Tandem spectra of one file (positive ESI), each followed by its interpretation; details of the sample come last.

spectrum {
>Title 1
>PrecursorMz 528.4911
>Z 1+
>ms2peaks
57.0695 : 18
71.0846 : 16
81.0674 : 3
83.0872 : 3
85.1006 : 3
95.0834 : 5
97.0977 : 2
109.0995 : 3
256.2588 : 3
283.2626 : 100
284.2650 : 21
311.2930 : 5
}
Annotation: Best ion formula, uncertain: C32H66NO4+. A better scan would help confirm this. tR 3.4 min.
Assigned peaks: 57.0695 = C4H9+ | 71.0846 = C5H11+ | 283.2626 = C18H35O2+ | 311.2930 = C20H39O2+

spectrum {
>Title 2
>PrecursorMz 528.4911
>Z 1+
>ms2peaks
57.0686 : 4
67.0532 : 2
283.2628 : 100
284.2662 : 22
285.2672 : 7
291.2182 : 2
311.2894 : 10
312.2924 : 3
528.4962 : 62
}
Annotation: Best ion formula, uncertain: C32H66NO4+. A better scan would help confirm this. tR 3.4 min.
Assigned peaks: 57.0686 = C4H9+ | 283.2628 = C18H35O2+ | 528.4962 = C32H66NO4+ (precursor)

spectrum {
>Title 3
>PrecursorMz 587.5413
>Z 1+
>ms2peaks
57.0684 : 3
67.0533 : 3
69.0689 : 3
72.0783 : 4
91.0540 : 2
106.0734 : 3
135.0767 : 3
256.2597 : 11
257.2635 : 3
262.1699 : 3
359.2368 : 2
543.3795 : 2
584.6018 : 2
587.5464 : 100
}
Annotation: Best ion formula, uncertain: C36H72N2NaO2+. This ion alone may not settle the call. tR 3.5 min.

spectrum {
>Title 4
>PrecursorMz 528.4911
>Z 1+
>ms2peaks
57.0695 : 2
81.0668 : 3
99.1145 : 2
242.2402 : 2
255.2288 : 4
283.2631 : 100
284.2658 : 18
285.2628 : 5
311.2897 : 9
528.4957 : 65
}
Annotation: Best ion formula, uncertain: C32H66NO4+. A better scan would help confirm this. tR 3.5 min.
Assigned peaks: 255.2288 = C16H31O2+ | 283.2631 = C18H35O2+ | 528.4957 = C32H66NO4+ (precursor)

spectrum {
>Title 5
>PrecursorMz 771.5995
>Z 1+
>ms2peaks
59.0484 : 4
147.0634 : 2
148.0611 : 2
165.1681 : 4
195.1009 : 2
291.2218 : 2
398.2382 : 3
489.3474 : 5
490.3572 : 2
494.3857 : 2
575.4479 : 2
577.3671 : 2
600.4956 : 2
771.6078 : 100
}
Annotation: Low-mass fragments fit 59.0484 C3H7O+. tR 3.6 min.

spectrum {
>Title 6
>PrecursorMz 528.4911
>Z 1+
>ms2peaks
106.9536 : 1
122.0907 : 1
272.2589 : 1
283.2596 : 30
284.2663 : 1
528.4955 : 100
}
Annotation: Best ion formula, uncertain: C32H66NO4+. A better scan would help confirm this. tR 3.5 min.
Assigned peaks: 283.2596 = C18H35O2+ | 528.4955 = C32H66NO4+ (precursor)

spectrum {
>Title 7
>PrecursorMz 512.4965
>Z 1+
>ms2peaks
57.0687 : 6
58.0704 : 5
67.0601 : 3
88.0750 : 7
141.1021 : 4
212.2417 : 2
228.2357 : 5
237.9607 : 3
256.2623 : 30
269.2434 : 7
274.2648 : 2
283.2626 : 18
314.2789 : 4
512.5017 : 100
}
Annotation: Best ion formula, uncertain: C32H66NO3+. A better scan would help confirm this. tR 3.5 min.
Assigned peaks: 57.0687 = C4H9+ | 88.0750 = C4H10NO+ | 256.2623 = C16H34NO+ | 283.2626 = C18H35O2+ | 512.5017 = C32H66NO3+ (precursor)

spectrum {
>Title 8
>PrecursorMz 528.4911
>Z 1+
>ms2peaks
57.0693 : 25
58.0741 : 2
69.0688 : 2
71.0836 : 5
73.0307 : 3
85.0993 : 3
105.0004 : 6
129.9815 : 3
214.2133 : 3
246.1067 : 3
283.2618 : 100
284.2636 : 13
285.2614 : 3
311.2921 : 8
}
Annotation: Best ion formula, uncertain: C32H66NO4+. A better scan would help confirm this. tR 3.5 min.
Assigned peaks: 57.0693 = C4H9+ | 283.2618 = C18H35O2+ | 311.2921 = C20H39O2+

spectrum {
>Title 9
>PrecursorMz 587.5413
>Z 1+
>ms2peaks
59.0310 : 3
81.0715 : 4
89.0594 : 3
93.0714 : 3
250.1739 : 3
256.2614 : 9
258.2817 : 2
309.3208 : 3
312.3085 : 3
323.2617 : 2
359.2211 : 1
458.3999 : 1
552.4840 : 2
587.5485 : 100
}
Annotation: The ion is C36H72N2NaO2+. This ion alone may not settle the call. tR 3.4 min.

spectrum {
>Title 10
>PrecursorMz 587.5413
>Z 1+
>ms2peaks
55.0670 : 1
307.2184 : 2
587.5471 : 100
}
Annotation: The ion is C36H72N2NaO2+. This ion alone may not settle the call. tR 3.3 min.

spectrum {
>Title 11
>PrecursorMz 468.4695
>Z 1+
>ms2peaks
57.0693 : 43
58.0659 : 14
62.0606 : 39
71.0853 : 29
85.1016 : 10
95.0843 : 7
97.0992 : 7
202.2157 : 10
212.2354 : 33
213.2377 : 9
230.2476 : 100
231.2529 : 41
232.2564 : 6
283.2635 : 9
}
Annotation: Low-mass fragments fit 85.1016 C6H13+, 71.0853 C5H11+, 62.0606 C2H8NO+, 58.0659 C3H8N+, 57.0693 C4H9+. tR 3.6 min.

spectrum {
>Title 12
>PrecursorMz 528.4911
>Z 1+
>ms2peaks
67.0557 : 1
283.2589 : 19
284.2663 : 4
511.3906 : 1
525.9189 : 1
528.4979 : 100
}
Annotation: Best ion formula, uncertain: C32H66NO4+. A better scan would help confirm this. tR 3.4 min.

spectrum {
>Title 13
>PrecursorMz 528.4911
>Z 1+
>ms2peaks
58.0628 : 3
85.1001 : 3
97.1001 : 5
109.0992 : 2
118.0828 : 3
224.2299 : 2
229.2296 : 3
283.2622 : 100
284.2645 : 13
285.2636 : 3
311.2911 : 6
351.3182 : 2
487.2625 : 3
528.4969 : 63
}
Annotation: The ion is C32H66NO4+. A better scan would help confirm this. tR 3.4 min.
Assigned peaks: 97.1001 = C7H13+ | 283.2622 = C18H35O2+ | 311.2911 = C20H39O2+ | 528.4969 = C32H66NO4+ (precursor)

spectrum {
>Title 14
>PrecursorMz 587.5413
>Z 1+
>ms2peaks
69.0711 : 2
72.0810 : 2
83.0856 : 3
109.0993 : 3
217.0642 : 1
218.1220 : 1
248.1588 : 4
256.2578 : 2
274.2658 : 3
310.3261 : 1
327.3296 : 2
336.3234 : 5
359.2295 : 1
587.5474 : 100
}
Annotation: Best ion formula, uncertain: C36H72N2NaO2+. This ion alone may not settle the call. tR 3.4 min.
Assigned peaks: 69.0711 = C5H9+ | 72.0810 = C4H10N+ | 83.0856 = C6H11+ | 248.1588 = C13H23NNaO2+ | 587.5474 = C36H72N2NaO2+ (precursor)

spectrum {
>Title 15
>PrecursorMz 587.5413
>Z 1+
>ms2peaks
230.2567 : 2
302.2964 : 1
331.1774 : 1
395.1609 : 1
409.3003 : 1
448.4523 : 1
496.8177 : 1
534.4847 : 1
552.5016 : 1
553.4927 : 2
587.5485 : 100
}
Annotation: The ion is C36H72N2NaO2+. This ion alone may not settle the call. tR 3.4 min.

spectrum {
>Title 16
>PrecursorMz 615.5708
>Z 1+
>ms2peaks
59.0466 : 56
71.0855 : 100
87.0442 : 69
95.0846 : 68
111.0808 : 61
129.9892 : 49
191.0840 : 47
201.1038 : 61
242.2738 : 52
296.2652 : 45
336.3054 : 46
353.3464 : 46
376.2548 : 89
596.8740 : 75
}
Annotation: Low-mass fragments fit 87.0442 C4H7O2+, 71.0855 C5H11+. tR 3.6 min.

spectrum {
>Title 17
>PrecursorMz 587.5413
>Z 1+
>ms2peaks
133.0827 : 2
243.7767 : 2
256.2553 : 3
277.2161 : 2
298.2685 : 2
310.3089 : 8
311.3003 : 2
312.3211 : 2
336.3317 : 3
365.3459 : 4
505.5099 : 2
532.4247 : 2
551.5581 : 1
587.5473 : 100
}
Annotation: The ion is C36H72N2NaO2+. This ion alone may not settle the call. tR 3.3 min.

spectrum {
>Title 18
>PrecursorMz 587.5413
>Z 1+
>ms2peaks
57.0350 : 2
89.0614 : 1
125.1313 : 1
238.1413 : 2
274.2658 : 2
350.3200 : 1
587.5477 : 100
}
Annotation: Best ion formula, uncertain: C36H72N2NaO2+. This ion alone may not settle the call. tR 3.5 min.

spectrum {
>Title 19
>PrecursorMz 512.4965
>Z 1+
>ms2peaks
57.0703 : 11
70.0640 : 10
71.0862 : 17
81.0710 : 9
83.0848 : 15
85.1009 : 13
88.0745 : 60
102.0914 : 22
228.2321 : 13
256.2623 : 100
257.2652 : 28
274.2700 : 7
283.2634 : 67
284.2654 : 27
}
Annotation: Best ion formula, uncertain: C32H66NO3+. A better scan would help confirm this. tR 3.3 min.
Assigned peaks: 57.0703 = C4H9+ | 70.0640 = C4H8N+ | 71.0862 = C5H11+ | 81.0710 = C6H9+ | 83.0848 = C6H11+ | 85.1009 = C6H13+ | 88.0745 = C4H10NO+ | 102.0914 = C5H12NO+ | 228.2321 = C14H30NO+ | 256.2623 = C16H34NO+ | 283.2634 = C18H35O2+

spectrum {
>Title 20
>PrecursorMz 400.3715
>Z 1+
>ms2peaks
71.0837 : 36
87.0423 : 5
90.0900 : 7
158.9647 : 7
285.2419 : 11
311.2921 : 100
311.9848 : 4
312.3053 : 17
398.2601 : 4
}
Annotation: Low-mass fragments fit 90.0900 C4H12NO+, 87.0423 C4H7O2+, 71.0837 C5H11+. tR 3.3 min.

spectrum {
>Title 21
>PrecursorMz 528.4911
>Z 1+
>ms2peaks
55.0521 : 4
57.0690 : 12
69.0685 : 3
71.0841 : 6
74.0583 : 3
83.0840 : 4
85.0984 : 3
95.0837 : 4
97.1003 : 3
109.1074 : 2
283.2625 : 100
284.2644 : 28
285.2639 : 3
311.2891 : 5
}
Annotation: Best ion formula, uncertain: C32H66NO4+. A better scan would help confirm this. tR 3.4 min.
Assigned peaks: 57.0690 = C4H9+ | 71.0841 = C5H11+ | 283.2625 = C18H35O2+

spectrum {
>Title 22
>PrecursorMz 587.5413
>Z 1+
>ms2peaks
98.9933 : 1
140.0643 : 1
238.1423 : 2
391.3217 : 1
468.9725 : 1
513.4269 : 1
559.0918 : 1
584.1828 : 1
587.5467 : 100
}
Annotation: The ion is C36H72N2NaO2+. This ion alone may not settle the call. tR 3.4 min.

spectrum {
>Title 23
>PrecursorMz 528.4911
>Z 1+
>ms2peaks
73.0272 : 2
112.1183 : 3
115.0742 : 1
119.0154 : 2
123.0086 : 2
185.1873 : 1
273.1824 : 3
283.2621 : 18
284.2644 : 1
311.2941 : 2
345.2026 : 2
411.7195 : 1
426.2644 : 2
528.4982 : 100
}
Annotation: Best ion formula, uncertain: C32H66NO4+. A better scan would help confirm this. tR 3.5 min.
Assigned peaks: 73.0272 = C3H5O2+ | 115.0742 = C6H11O2+ | 283.2621 = C18H35O2+ | 311.2941 = C20H39O2+ | 528.4982 = C32H66NO4+ (precursor)

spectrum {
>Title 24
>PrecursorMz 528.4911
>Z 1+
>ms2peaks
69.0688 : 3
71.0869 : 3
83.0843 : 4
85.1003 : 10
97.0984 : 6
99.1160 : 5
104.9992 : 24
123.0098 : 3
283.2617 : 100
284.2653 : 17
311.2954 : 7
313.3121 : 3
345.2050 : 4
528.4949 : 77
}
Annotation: Best ion formula, uncertain: C32H66NO4+. A better scan would help confirm this. tR 3.5 min.
Assigned peaks: 85.1003 = C6H13+ | 99.1160 = C7H15+ | 283.2617 = C18H35O2+ | 311.2954 = C20H39O2+ | 528.4949 = C32H66NO4+ (precursor)

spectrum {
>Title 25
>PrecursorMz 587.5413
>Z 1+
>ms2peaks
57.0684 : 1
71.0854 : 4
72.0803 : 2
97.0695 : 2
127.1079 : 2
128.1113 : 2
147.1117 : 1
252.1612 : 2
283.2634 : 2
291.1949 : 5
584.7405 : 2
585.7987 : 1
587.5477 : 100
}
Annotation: The ion is C36H72N2NaO2+. This ion alone may not settle the call. tR 3.3 min.

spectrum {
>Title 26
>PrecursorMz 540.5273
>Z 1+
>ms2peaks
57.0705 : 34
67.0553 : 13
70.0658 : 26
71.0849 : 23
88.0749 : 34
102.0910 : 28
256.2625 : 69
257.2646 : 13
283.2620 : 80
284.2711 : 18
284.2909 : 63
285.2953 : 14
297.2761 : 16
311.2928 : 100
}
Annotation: Best ion formula, uncertain: C34H70NO3+. A better scan would help confirm this. tR 3.6 min.
Assigned peaks: 57.0705 = C4H9+ | 67.0553 = C5H7+ | 70.0658 = C4H8N+ | 71.0849 = C5H11+ | 88.0749 = C4H10NO+ | 102.0910 = C5H12NO+ | 256.2625 = C16H34NO+ | 283.2620 = C18H35O2+ | 297.2761 = C19H37O2+ | 311.2928 = C20H39O2+

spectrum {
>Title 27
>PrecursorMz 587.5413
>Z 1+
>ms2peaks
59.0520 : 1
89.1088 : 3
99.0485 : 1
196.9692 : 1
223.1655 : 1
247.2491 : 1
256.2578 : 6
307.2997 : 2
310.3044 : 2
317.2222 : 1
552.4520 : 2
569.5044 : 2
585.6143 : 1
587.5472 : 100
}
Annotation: Best ion formula, uncertain: C36H72N2NaO2+. This ion alone may not settle the call. tR 3.4 min.

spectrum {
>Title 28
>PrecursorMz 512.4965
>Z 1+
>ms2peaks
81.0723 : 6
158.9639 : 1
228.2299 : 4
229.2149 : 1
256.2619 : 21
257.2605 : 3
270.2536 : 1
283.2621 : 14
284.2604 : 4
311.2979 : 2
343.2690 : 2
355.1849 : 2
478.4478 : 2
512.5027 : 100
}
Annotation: Best ion formula, uncertain: C32H66NO3+. A better scan would help confirm this. tR 3.4 min.
Assigned peaks: 228.2299 = C14H30NO+ | 229.2149 = C14H29O2+ | 256.2619 = C16H34NO+ | 283.2621 = C18H35O2+ | 512.5027 = C32H66NO3+ (precursor)

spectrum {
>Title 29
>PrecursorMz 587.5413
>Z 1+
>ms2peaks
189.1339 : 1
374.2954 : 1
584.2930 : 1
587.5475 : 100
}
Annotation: [M+Na]+ of C36H72N2O2; a weak lead is N-[2-(hexadecanoylamino)ethyl]octadecanamide, CCCCCCCCCCCCCCCCCC(=O)NCCNC(=O)CCCCCCCCCCCCCCC or something close to it. This ion alone may not settle the call. tR 3.4 min.
Assigned peaks: 189.1339 = C10H18N2Na+ | 587.5475 = C36H72N2NaO2+ (precursor)

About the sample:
Species: Antarctic bacteria
Instrument: Agilent QTOF
Medium: R2YE
Treatment: sodium nitroprusside (SNP)
Dataset: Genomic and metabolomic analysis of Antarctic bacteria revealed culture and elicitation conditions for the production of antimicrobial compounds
Keywords: Metabolome, Antarctic, Bacteria
Accession: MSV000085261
